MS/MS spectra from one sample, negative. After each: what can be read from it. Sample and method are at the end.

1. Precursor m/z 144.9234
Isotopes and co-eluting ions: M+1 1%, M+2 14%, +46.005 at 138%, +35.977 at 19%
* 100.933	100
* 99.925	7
Likely inorganic or metal-containing ion. Elutes at 7.8 min. CE 35.

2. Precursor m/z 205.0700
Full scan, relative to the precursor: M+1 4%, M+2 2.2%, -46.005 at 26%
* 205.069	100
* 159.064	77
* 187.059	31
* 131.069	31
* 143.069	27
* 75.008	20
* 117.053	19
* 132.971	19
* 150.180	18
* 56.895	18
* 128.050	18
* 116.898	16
Ion formula C11H10NO3-; adduct and structure open. What was isolated is the M+1 isotope of that ion. Elutes at 7.9 min. CE 35.

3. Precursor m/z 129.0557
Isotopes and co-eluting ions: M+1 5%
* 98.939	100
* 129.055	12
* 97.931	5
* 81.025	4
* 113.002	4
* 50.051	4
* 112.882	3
Tentative composition C6H9O3-. Some main peaks are unassigned, so the spectrum may be mixed. Elutes at 7.9 min. CE 35.

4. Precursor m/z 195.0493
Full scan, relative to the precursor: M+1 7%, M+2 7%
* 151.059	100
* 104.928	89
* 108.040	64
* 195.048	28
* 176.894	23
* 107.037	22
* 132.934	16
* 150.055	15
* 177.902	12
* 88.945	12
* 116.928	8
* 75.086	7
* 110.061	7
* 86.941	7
Ion formula C9H8NO4-; adduct and structure open. What was isolated is the M+1 isotope of that ion. Elutes at 7.9 min. CE 35.

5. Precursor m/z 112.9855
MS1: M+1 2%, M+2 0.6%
* 68.995	100 <CF3->
* 84.990	34 <CF3O->
* 112.985	24 <C2F3O2- precursor>
* 78.048	12
* 102.928	11
[M-H]- of C2HF3O2; best candidate, uncertain: Trifluoroacetic acid, O=C(O)C(F)(F)F. Class: Carboxylic acids and derivatives. Elutes at 7.9 min. CE 35.
Ranked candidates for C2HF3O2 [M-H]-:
- 0.51 Trifluoroacetic acid, O=C(O)C(F)(F)F
- 0.19 2,2-difluoro-2-hydroxyacetyl fluoride, O=C(F)C(O)(F)F
- 0.30 not listed

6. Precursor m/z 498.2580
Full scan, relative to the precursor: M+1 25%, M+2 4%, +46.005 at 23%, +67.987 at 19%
* 454.229	100 <C20H32N5O7->
* 498.256	54 <C22H36N5O8- precursor>
* 184.072	32 <C7H10N3O3->
* 116.071	27 <C5H10NO2->
* 166.061	18 <C7H8N3O2->
* 242.186	10 <C12H24N3O2->
* 187.108	10 <C8H15N2O3->
* 227.138	7 <C11H19N2O3->
* 130.087	6 <C6H12NO2->
* 127.051	6 <C5H7N2O2->
* 454.262	5
* 439.843	5
* 125.894	4
* 392.051	4
Tentative composition C22H36N5O8-. This ion alone may not settle the call. Elutes at 7.8 min. CE 35.

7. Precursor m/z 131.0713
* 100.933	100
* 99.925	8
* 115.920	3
Likely inorganic or metal-containing ion. The spectrum may be mixed. Elutes at 7.8 min. CE 35.

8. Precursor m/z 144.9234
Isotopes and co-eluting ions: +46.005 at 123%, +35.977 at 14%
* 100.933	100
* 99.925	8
Likely inorganic or metal-containing ion. Elutes at 7.9 min. CE 35.

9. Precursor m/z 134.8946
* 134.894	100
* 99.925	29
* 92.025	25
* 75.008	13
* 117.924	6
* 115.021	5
Likely inorganic or metal-containing ion. This scan alone may not settle the call. The spectrum may be mixed. Elutes at 7.9 min. CE 35.

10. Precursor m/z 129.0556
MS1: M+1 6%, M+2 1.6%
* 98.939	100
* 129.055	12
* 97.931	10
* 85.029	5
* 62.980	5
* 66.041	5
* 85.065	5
Tentative composition C6H9O3-. May be an in-source fragment. Some main peaks are unassigned, so the spectrum may be mixed. Elutes at 7.8 min. CE 35.

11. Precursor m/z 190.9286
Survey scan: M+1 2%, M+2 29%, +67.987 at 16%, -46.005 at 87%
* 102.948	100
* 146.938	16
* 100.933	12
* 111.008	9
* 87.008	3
Likely inorganic or metal-containing ion. Elutes at 7.9 min. CE 35.

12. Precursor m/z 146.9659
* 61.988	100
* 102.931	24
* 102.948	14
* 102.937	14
Likely inorganic or metal-containing ion. This scan alone may not settle the call. The spectrum may be mixed. Elutes at 7.9 min. CE 35.

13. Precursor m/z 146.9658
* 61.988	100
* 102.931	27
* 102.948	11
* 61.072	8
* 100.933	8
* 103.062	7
Likely inorganic or metal-containing ion. This scan alone may not settle the call. The spectrum may be mixed. Elutes at 7.8 min. CE 35.

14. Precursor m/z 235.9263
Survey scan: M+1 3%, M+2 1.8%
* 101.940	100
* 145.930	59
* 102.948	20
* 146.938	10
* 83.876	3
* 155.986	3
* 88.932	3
Likely inorganic or metal-containing ion. Elutes at 7.9 min. CE 35.

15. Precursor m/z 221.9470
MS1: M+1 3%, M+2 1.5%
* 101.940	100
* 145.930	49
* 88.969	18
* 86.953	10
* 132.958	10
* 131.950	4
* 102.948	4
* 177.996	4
Likely inorganic or metal-containing ion. Elutes at 7.9 min. CE 35.

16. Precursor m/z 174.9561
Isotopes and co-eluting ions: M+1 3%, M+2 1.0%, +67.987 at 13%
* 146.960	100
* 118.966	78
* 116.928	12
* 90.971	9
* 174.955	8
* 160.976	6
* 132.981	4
Likely calcium adduct ion: CaC3H3O6-. Elutes at 7.8 min. CE 35.

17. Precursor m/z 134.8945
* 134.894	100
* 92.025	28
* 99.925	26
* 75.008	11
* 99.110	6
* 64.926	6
Likely inorganic or metal-containing ion. This scan alone may not settle the call. The spectrum may be mixed. Elutes at 7.8 min. CE 35.

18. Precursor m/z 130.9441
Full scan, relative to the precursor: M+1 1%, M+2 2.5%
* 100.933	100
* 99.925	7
Likely inorganic or metal-containing ion. Elutes at 7.9 min. CE 35.

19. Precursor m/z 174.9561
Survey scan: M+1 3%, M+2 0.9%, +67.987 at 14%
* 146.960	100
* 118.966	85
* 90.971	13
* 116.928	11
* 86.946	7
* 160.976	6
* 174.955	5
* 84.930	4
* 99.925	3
Likely calcium adduct ion: CaC3H3O6-. Elutes at 7.9 min. CE 35.

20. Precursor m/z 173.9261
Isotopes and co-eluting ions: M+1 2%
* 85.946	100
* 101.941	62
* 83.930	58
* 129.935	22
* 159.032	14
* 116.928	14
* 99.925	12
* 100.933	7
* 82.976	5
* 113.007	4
Likely inorganic or metal-containing ion. Elutes at 7.8 min. CE 35.

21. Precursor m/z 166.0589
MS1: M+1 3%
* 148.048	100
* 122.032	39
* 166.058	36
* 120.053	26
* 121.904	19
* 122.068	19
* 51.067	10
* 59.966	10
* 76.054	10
Precursor loses H2O to 148.048, CO2 to 122.068, CH2O2 to 120.053. Elutes at 7.8 min. CE 35.

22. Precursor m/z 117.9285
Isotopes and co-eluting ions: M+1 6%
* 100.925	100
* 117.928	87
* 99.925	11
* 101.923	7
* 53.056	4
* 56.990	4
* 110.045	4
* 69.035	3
Likely inorganic or metal-containing ion. This scan alone may not settle the call. Elutes at 7.8 min. CE 35.

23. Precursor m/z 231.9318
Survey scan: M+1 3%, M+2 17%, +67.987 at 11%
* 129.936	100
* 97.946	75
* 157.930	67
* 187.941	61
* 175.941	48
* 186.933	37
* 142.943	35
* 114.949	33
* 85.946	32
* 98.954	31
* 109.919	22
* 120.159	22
Likely inorganic or metal-containing ion. Elutes at 7.8 min. CE 35.

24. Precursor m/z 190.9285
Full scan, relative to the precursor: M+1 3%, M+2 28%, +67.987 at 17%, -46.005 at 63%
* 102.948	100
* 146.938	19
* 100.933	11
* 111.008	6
Likely inorganic or metal-containing ion. Elutes at 7.9 min. CE 35.

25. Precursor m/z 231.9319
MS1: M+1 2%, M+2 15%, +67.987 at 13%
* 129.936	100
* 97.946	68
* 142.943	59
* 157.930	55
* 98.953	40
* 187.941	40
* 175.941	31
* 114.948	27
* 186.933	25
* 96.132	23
Likely inorganic or metal-containing ion. Elutes at 7.9 min. CE 35.

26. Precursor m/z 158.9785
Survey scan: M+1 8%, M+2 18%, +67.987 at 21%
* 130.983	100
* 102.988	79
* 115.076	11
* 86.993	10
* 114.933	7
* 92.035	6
Precursor loses CO to 130.983. Elutes at 7.9 min. CE 35.

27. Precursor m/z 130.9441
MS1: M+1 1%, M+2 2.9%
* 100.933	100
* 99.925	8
Likely inorganic or metal-containing ion. Elutes at 7.9 min. CE 35.

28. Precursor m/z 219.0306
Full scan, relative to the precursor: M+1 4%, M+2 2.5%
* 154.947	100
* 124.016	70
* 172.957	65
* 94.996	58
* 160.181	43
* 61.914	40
Likely inorganic or metal-containing ion. This scan alone may not settle the call. Elutes at 7.8 min. CE 35.

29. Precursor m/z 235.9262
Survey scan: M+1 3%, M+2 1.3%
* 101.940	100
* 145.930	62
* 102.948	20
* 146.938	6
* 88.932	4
Likely inorganic or metal-containing ion. Elutes at 7.8 min. CE 35.

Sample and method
Source: Homo sapiens
Acquired on: Thermo Fusion Tribrid Orbitrap
Study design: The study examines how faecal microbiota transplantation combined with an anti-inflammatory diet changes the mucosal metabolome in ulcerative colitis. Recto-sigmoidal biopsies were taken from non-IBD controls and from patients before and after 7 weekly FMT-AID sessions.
Material: colon biopsy
Treatment: before FMT-AID
Clinical group: ulcerative colitis
Run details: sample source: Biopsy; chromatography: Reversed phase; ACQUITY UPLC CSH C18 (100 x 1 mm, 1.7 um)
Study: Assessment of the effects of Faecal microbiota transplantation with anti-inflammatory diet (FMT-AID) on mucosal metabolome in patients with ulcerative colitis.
